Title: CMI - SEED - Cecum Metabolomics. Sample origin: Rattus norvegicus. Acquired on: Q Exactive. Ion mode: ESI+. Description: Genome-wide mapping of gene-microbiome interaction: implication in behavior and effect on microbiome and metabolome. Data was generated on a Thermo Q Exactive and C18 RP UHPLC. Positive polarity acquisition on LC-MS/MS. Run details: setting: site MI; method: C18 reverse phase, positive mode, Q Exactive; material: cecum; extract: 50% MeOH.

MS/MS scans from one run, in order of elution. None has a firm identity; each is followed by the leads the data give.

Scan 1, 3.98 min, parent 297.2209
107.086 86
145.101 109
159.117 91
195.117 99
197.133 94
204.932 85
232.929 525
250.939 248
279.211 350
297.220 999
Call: Composition C21H29O+; not identified further. A better scan would help confirm this.
Peak assignments: 107.086 C8H11+ (loss of C13H18O); 145.101 C11H13+ (loss of C10H16O); 159.117 C12H15+ (loss of C9H14O); 195.117 C15H15+ (loss of C6H14O); 197.133 C15H17+ (loss of C6H12O); 279.211 C21H27+ (loss of H2O); 297.220 C21H29O+ (precursor)
Ranked candidates: Alfaxalone, CC(=O)C1CCC2C3CCC4CC(O)CCC4(C)C3C(=O)CC12C as [M+H-2H2O]+ (30%); CC=C1CCC2C3CC=C4CC(O)CCC4(C)C3C(=O)CC12C as [M+H-H2O]+ (16%); C=CC1C=C2CC(O)CCC2(C)C2CCC3(C)C(=O)CCC3C12 as [M+H-H2O]+ (7%); 16-Dehydropregnenolone, CC(=O)C1=CCC2C3CC=C4CC(O)CCC4(C)C3CCC12C as [M+H-H2O]+ (4%); other (43%)

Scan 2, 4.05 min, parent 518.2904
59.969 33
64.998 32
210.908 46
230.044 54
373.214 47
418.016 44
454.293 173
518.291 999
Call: Tentative composition C27H45NNaO5S+. A better scan would help confirm this.
Peak assignments: 454.293 C26H41NNaO4+ (loss of CH4OS); 518.291 C27H45NNaO5S+ (precursor)

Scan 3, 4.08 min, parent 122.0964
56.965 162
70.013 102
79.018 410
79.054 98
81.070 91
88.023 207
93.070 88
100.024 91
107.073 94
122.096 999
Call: Likely formula C8H11N ([M+H]+, ion C8H12N+).

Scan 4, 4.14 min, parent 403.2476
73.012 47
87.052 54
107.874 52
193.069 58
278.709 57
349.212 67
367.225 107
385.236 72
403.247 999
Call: Likely formula C24H34O5 ([M+H]+, ion C24H35O5+).

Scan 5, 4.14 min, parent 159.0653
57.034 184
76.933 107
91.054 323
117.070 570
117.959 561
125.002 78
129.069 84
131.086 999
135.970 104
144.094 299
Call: Tentative composition C7H11O4+. A better scan would help confirm this.

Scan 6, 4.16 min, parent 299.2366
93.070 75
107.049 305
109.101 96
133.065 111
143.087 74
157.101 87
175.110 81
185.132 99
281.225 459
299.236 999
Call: Composition C21H31O+; not identified further. Class: Steroids and steroid derivatives. A better scan would help confirm this.
Peak assignments: 93.070 C7H9+; 107.049 C7H7O+ (loss of C14H24); 109.101 C8H13+ (loss of C13H18O); 133.065 C9H9O+ (loss of C12H22); 157.101 C12H13+ (loss of C9H18O); 185.132 C14H17+ (loss of C7H14O); 299.236 C21H31O+ (precursor)
Ranked candidates: pregnenolone, CC(=O)C1CCC2C3CC=C4CC(O)CCC4(C)C3CCC12C as [M+H-H2O]+ (40%); CCC1CCC2C3=CC=C4CC(O)CC(O)C4(C)C3CCC12C as [M+H-H2O]+ (9%); CC=C1CCC2C3C(O)C(O)C4CC(O)CCC4(C)C3CCC12C as [M+H-2H2O]+ (7%); CC(C)C1CCC2C3=CC=C4CC(O)CC(O)C4C3CCC21C as [M+H-H2O]+ (4%); Aglawone, CC=C1C(=O)CC2C3CCC4CC(O)CCC4(C)C3CCC12C as [M+H-H2O]+ (4%); other (36%)

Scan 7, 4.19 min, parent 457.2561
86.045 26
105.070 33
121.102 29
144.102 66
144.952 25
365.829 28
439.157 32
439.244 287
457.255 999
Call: Composition C25H38NaO6+; not identified further. A better scan would help confirm this.
Peak assignments: 105.070 C8H9+; 121.102 C9H13+; 439.244 C25H36NaO5+ (loss of H2O); 457.255 C25H38NaO6+ (precursor)

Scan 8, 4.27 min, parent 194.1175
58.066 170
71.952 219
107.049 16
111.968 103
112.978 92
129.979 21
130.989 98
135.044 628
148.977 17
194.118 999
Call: Likely formula C11H16NO2 ([M]+, ion C11H16NO2+).
Peak assignments: 58.066 C3H8N+ (loss of C8H8O2); 135.044 C8H7O2+ (loss of C3H9N); 194.118 C11H16NO2+ (precursor)
Ranked candidates for C11H16NO2 [M]+: (4-carboxyphenyl)methyl-trimethylazanium, C[N+](C)(C)Cc1ccc(C(=O)O)cc1 (48%); (3-carboxyphenyl)methyl-trimethylazanium, C[N+](C)(C)Cc1cccc(C(=O)O)c1 (3%); other (49%)

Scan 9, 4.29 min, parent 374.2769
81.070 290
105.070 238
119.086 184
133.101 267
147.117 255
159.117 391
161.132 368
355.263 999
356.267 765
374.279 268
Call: Composition C24H37O3+; not identified further. Class: Steroids and steroid derivatives. The selected precursor is its M+1 isotope peak.

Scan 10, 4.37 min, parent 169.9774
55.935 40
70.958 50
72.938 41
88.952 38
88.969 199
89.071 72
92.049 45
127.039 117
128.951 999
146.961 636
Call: Likely inorganic or metal-containing ion.

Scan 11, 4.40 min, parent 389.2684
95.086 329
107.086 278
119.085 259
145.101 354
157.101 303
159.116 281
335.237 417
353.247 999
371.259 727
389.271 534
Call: Likely CC(CCC(=O)O)C1CCC2C3C(O)C(O)C4CC(O)CCC4(C)C3CC(O)C12C or a close isomer (C24H40O6, [M+H-2H2O]+). Class: Steroids and steroid derivatives.
Peak assignments: 95.086 C7H11+; 107.086 C8H11+; 119.085 C9H11+; 145.101 C11H13+; 157.101 C12H13+; 159.116 C12H15+; 335.237 C24H31O+ (loss of 3 H2O); 353.247 C24H33O2+ (loss of 2 H2O); 371.259 C24H35O3+ (loss of H2O); 389.271 C24H37O4+ (precursor)
Ranked candidates: 3beta,7alpha,12alpha-Trihydroxychol-5-en-24-oic Acid, CC(CCC(=O)O)C1CCC2C3C(O)C=C4CC(O)CCC4(C)C3CC(O)C12C as [M+H-H2O]+ (11%); CC(CCC(=O)O)C1CCC2C3C(O)C(O)C4CC(O)CCC4(C)C3CC(O)C12C as [M+H-2H2O]+ (5%); CC(CCC(=O)O)C1CCC2C3C(=O)C(O)C4CC(O)CCC4(C)C3CCC12C as [M+H-H2O]+ (4%); other (80%)

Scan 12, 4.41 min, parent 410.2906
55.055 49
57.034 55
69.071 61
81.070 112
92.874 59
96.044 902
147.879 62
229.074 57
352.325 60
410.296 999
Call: Ranked ion formulas (unconfirmed): C23H40NO5+, score 0.58. If right, neutral C23H39NO5, [M+H]+. Assuming C23H40NO5+: peaks explained: 96.044 C5H6NO+, 81.070 C6H9+, 69.071 C5H9+, 57.034 C3H5O+, 55.055 C4H7+. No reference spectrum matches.

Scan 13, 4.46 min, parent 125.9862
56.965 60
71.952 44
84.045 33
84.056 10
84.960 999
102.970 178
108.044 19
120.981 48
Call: Probably not a sample metabolite as such: calcium adduct ion, CaC3H4NO2+.

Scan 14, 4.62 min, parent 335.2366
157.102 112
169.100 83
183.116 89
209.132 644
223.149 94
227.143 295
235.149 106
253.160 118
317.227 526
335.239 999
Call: Tentative composition C24H31O+.
Peak assignments: 157.102 C12H13+ (loss of C12H18O); 169.100 C13H13+ (loss of C11H18O); 183.116 C14H15+ (loss of C10H16O); 209.132 C16H17+ (loss of C8H14O); 223.149 C17H19+ (loss of C7H12O); 227.143 C16H19O+ (loss of C8H12); 317.227 C24H29+ (loss of H2O); 335.239 C24H31O+ (precursor)

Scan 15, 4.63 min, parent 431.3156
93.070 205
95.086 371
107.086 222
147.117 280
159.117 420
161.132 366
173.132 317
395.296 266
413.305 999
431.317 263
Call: Likely CC(CCCC(CO)C(=O)O)C1CCC2C3C(O)CC4CC(O)CCC4(C)C3CC(O)C12C or a close isomer (C27H46O6, [M+H-2H2O]+). Class: Steroids and steroid derivatives.
Peak assignments: 93.070 C7H9+; 95.086 C7H11+; 107.086 C8H11+; 147.117 C11H15+; 159.117 C12H15+; 161.132 C12H17+; 173.132 C13H17+; 413.305 C27H41O3+ (loss of H2O); 431.317 C27H43O4+ (precursor)
Ranked candidates for C27H46O6 [M+H-2H2O]+: CC(CCCC(CO)C(=O)O)C1CCC2C3C(O)CC4CC(O)CCC4(C)C3CC(O)C12C (31%); CC(CCC(O)C(C)C(=O)O)C1CCC2C3C(O)CC4CC(O)CCC4(C)C3CC(O)C12C (7%); CC(CC(O)CC(C)C1CCC2C3C(O)CC4CC(O)CCC4(C)C3CC(O)C12C)C(=O)O (4%); other (58%)

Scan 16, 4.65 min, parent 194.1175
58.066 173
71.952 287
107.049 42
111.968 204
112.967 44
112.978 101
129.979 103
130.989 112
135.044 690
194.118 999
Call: Likely formula C11H16NO2 ([M]+, ion C11H16NO2+).
Peak assignments: 58.066 C3H8N+ (loss of C8H8O2); 107.049 C7H7O+ (loss of C4H9NO); 135.044 C8H7O2+ (loss of C3H9N); 194.118 C11H16NO2+ (precursor)
Ranked candidates for C11H16NO2 [M]+: (4-carboxyphenyl)methyl-trimethylazanium, C[N+](C)(C)Cc1ccc(C(=O)O)cc1 (48%); (3-carboxyphenyl)methyl-trimethylazanium, C[N+](C)(C)Cc1cccc(C(=O)O)c1 (3%); other (49%)

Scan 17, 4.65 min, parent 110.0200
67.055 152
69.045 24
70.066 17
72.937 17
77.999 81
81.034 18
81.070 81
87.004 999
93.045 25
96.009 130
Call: No confident formula. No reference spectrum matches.

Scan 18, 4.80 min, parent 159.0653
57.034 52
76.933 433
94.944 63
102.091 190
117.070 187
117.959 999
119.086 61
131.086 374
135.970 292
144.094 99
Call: Likely inorganic or metal-containing ion. A better scan would help confirm this.

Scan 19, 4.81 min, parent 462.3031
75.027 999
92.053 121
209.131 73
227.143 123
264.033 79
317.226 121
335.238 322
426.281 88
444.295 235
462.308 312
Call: [M+H-H2O]+ of C27H45NO4S; best candidate, uncertain: CSCCNC(=O)CCC(C)C1CCC2C3C(=O)CC4CC(O)CCC4(C)C3CC(O)C12C.
Peak assignments: 75.027 C3H7S+; 92.053 C3H10NS+; 227.143 C16H19O+; 317.226 C24H29+ (loss of C3H15NO3S); 335.238 C24H31O+ (loss of C3H13NO2S); 426.281 C27H40NOS+ (loss of 2 H2O); 444.295 C27H42NO2S+ (loss of H2O); 462.308 C27H44NO3S+ (precursor)
Ranked candidates for C27H45NO4S [M+H-H2O]+: CSCCNC(=O)CCC(C)C1CCC2C3C(=O)CC4CC(O)CCC4(C)C3CC(O)C12C (57%); other (43%)

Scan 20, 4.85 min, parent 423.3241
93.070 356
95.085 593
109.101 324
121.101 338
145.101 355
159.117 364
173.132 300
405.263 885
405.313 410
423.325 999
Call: Neutral losses: H2O to 405.313. Small ions: 173.132 C13H17+, 159.117 C12H15+, 145.101 C11H13+, 121.101 C9H13+, 109.101 C8H13+, 95.085 C7H11+, 93.070 C7H9+. No confident formula. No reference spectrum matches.

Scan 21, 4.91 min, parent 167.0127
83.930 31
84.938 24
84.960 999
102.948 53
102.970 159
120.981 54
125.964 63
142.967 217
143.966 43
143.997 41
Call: Likely inorganic or metal-containing ion.

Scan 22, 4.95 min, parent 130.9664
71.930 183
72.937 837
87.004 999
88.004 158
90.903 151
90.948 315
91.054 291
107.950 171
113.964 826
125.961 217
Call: Likely inorganic or metal-containing ion.

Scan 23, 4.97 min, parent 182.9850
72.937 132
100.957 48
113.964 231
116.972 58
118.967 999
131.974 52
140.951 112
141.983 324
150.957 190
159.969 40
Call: Likely inorganic or metal-containing ion.

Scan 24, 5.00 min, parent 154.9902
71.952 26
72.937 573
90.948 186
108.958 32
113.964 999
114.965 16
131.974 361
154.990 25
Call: Likely inorganic or metal-containing ion.

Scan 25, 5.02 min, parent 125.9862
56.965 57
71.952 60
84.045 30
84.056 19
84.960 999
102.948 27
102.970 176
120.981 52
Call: Probably not a sample metabolite as such: calcium adduct ion, CaC3H4NO2+.

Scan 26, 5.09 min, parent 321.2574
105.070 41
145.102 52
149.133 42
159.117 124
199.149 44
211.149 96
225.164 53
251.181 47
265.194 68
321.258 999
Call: Tentative composition C24H33+. A better scan would help confirm this.
Peak assignments: 105.070 C8H9+; 145.102 C11H13+ (loss of C13H20); 149.133 C11H17+ (loss of C13H16); 159.117 C12H15+ (loss of C12H18); 199.149 C15H19+ (loss of C9H14); 211.149 C16H19+ (loss of C8H14); 225.164 C17H21+ (loss of C7H12); 265.194 C20H25+ (loss of C4H8); 321.258 C24H33+ (precursor)
Ranked candidates for C24H36O2 [M+H-2H2O]+: CC12CCC(O)CC1=CC(O)C1C2CCC2(C)C(C3=CCCC3)CCC12 (26%); CC#CC(C)(O)C1CCC2C3CC=C4CC(O)CCC4(C)C3CCC21C (5%); CC12CCC(C3=CCCC3)CC1=CC(O)C1C2CCC2(C)C(O)CCC12 (5%); C=CCC1(O)CC2C3CC=C4CC(O)CCC4(C)C3CCC2(C)C1=CC (3%); other (61%)

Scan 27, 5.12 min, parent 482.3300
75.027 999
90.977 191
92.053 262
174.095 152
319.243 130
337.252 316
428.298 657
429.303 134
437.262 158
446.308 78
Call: [M+H]+ of C27H47NO4S; best candidate, uncertain: CSCCNC(=O)CCC(C)C1CCC2C3C(O)CC4CC(O)CCC4(C)C3CC(O)C12C. Class: Steroids and steroid derivatives.
Peak assignments: 75.027 C3H7S+; 92.053 C3H10NS+; 174.095 C8H16NOS+; 319.243 C24H31+ (loss of C3H17NO4S); 337.252 C24H33O+ (loss of C3H15NO3S); 428.298 C27H42NOS+ (loss of 3 H2O); 446.308 C27H44NO2S+ (loss of 2 H2O)
Ranked candidates for C27H47NO4S [M+H]+: CSCCNC(=O)CCC(C)C1CCC2C3C(O)CC4CC(O)CCC4(C)C3CC(O)C12C (52%); CSCCNC(=O)CCC(C)C1CCC2C3C(O)C(O)C4CC(O)CCC4(C)C3CCC12C (23%); other (25%)

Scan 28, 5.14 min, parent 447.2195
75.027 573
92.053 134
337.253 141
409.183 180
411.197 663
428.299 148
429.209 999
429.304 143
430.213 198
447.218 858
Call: Neutral losses: H2O to 429.209. Ranked ion formulas (unconfirmed): C25H35O5S+, score 0.37. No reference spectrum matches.

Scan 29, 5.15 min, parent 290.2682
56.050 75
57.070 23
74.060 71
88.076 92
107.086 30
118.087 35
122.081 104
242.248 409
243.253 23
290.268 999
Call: Likely formula C16H35NO3 ([M+H]+, ion C16H36NO3+). Class: Organonitrogen compounds.
Peak assignments: 56.050 C3H6N+; 57.070 C4H9+; 74.060 C3H8NO+; 88.076 C4H10NO+; 107.086 C8H11+ (loss of C8H25NO3); 118.087 C5H12NO2+ (loss of C11H24O); 122.081 C4H12NO3+ (loss of C12H24); 242.248 C15H32NO+ (loss of CH4O2); 290.268 C16H36NO3+ (precursor)
Ranked candidates for C16H35NO3 [M+H]+: N,N-bis(2-hydroxyethyl)dodecan-1-amine oxide, CCCCCCCCCCCC[N+]([O-])(CCO)CCO (49%); other (51%)

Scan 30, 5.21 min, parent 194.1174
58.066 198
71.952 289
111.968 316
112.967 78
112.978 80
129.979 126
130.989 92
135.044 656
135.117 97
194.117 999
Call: Likely formula C11H16NO2 ([M]+, ion C11H16NO2+).
